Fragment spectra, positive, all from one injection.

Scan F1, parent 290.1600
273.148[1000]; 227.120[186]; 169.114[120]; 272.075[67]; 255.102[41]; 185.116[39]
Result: Ion formula C13H24NO6+; adduct and structure open. This scan alone may not settle the call. Much of the strong signal is not assigned to this ion. tR 0.4 min.

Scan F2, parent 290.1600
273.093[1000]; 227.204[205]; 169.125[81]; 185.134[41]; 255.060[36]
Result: Ion formula C13H24NO6+; adduct and structure open. This scan alone may not settle the call. Much of the strong signal is not assigned to this ion. tR 0.8 min.

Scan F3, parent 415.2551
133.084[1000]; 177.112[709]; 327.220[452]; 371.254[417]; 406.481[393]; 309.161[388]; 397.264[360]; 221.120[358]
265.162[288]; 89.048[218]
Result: Ion formula C18H39O10+; adduct and structure open. Another ion of the same compound would help confirm this. Much of the strong signal is not assigned to this ion. tR 2.4 min.

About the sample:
Acquired on: LTQ Velos ETD
Study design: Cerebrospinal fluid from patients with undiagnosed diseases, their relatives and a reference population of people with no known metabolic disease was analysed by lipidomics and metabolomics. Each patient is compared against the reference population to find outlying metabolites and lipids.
Run type: pooled QC
Method: LC-MS/MS lipidomics, positive mode
Dataset: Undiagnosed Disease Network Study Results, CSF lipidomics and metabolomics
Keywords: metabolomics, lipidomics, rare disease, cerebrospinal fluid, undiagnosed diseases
